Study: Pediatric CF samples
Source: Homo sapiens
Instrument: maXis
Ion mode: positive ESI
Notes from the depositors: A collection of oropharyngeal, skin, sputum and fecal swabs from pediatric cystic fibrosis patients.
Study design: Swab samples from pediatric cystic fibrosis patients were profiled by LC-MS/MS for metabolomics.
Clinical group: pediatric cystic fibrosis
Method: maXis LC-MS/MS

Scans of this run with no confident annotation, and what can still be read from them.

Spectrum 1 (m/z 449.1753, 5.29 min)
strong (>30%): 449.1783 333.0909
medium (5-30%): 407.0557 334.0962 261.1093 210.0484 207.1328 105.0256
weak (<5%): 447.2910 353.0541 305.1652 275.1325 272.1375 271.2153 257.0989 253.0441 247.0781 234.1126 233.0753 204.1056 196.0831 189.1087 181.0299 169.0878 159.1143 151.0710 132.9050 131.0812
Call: Best ion formula, uncertain: C21H30NaO9+. A better scan would help confirm this.

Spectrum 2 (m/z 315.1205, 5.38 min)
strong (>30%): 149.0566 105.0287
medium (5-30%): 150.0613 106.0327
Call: Ion formula C18H19O5+; adduct and structure open. A better scan would help confirm this. Some main peaks are unassigned, so the spectrum may be mixed.

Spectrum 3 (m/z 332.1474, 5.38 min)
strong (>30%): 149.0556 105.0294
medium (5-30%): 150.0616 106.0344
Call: Ion formula C18H22NO5+; adduct and structure open. A better scan would help confirm this. Some main peaks are unassigned, so the spectrum may be mixed.

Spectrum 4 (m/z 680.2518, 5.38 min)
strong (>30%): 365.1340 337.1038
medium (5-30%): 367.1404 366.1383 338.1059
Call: Ranked ion formulas (unconfirmed): C30H43NNaO15+ (100% of fragment height).

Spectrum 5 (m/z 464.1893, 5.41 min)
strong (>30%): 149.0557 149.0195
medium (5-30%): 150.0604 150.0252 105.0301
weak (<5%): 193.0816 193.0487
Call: Ion formula C23H30NO9+; adduct and structure open. A better scan would help confirm this. Some main peaks are unassigned, so the spectrum may be mixed.

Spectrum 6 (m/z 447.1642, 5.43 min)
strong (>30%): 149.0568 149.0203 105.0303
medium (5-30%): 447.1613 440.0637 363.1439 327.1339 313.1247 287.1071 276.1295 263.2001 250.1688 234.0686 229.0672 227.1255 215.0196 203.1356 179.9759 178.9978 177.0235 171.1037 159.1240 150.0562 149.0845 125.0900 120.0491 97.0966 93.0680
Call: Best ion formula, uncertain: C23H27O9+. Another ion of the same compound would help confirm this. Some main peaks are unassigned, so the spectrum may be mixed.

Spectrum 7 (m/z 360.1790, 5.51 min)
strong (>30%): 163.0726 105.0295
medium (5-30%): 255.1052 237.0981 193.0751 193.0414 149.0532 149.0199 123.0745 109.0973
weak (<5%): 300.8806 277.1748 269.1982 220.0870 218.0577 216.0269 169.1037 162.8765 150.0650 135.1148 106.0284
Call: Best ion formula, uncertain: C20H26NO5+. Some main peaks are unassigned, so the spectrum may be mixed.

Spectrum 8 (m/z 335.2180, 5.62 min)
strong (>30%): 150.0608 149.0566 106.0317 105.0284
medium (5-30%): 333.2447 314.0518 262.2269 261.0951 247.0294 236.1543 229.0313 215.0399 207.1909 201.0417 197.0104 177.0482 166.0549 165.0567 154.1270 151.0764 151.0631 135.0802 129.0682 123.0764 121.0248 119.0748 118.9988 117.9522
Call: Best ion formula, uncertain: C18H32NaO4+. Some main peaks are unassigned, so the spectrum may be mixed.

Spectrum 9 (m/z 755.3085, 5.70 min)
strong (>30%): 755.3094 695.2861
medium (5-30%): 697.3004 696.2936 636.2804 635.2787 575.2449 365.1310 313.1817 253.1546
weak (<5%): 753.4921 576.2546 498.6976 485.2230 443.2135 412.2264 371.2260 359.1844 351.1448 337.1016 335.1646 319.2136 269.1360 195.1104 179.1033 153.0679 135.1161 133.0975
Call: Best ion formula, uncertain: C34H52NaO17+. Confidence 0.58.
Annotated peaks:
- 755.3094 C34H52NaO17+ precursor
- 697.3004 C32H50NaO15+
- 695.2861 C32H48NaO15+
- 575.2449 C28H40NaO11+
- 485.2230 C20H37O13+
- 371.2260 C16H35O9+
- 365.1310 C29H17+
- 359.1844 C21H27O5+
- 335.1646 C22H23O3+
- 269.1360 C12H22NaO5+
- 253.1546 C16H22NaO+
- 179.1033 C9H16NaO2+
- 135.1161 C10H15+

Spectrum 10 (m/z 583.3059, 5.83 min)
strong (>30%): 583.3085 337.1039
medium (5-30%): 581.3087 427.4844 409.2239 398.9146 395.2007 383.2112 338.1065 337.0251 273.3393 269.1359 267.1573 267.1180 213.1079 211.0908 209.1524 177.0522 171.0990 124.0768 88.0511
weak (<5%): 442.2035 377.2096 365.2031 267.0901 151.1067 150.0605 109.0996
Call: Best ion formula, uncertain: C28H48NaO11+. Another ion of the same compound would help confirm this.

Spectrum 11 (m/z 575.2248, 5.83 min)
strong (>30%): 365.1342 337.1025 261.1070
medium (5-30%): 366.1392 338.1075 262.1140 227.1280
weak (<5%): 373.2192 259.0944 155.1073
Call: Ion C31H36NaO9+, likely [M+Na]+ of C31H36O9; structure open. Confidence 0.77.
Annotated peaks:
- 365.1342 C20H22NaO5+
- 337.1025 C18H18NaO5+
- 227.1280 C12H19O4+

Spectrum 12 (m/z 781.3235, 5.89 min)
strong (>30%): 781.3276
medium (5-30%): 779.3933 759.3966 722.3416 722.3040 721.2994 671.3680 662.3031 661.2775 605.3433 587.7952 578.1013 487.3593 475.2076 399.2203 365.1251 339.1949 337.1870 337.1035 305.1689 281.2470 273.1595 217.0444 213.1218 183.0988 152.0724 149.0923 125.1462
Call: Best ion formula, uncertain: C36H54NaO17+. A better scan would help confirm this.

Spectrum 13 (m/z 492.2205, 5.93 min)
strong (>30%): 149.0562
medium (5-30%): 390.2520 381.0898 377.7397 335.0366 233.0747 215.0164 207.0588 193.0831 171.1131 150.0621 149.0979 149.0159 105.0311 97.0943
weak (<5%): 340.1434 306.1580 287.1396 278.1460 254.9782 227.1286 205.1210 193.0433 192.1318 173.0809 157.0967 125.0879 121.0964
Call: Ion formula C25H34NO9+; adduct and structure open. A better scan would help confirm this. Some main peaks are unassigned, so the spectrum may be mixed.

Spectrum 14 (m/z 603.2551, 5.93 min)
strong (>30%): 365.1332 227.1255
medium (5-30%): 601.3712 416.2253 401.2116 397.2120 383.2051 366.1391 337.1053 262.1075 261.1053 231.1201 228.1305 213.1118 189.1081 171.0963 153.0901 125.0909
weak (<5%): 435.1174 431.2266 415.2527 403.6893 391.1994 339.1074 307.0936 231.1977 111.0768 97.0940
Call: Best ion formula, uncertain: C33H40NaO9+. Confidence 0.54.
Annotated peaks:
- 431.2266 C21H35O9+
- 397.2120 C26H30NaO2+
- 383.2051 C20H31O7+
- 365.1332 C20H22NaO5+
- 307.0936 C17H16NaO4+
- 231.1201 C9H20NaO5+
- 227.1255 C10H20NaO4+
- 213.1118 C11H17O4+
- 153.0901 C9H13O2+
- 111.0768 C5H12NaO+

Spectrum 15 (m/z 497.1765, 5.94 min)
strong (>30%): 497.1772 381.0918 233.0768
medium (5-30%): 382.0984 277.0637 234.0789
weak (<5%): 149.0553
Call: Best ion formula, uncertain: C25H30NaO9+. A better scan would help confirm this. Confidence 0.80.
Annotated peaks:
- 497.1772 C25H30NaO9+ precursor
- 381.0918 C19H18NaO7+
- 233.0768 C11H14NaO4+

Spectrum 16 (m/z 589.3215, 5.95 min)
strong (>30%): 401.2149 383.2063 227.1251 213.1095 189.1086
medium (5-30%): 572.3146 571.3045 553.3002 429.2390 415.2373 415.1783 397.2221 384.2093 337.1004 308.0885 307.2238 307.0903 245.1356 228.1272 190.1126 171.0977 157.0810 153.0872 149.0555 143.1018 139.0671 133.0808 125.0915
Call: Ion formula C29H49O12+; adduct and structure open. A better scan would help confirm this. Some main peaks are unassigned, so the spectrum may be mixed.

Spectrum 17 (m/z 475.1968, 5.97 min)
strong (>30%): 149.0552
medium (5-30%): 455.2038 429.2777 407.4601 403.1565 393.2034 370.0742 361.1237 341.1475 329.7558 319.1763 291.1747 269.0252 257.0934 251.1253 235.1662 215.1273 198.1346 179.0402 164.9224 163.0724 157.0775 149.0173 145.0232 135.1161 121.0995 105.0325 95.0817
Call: Best ion formula, uncertain: C26H27N4O5+. A better scan would help confirm this.

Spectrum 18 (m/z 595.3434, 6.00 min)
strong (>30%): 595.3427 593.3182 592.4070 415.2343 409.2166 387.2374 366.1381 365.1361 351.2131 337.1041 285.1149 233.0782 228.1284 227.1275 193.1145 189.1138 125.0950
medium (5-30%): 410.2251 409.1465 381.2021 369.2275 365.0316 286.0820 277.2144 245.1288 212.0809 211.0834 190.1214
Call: Unknown.

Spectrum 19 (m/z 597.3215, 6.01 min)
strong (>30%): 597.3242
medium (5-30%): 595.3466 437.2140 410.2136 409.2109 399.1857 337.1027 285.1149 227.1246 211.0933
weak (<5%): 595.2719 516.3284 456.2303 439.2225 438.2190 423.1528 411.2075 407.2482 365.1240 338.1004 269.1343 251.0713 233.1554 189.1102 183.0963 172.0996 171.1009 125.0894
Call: Ion formula C29H50NaO11+; adduct and structure open. A better scan would help confirm this.
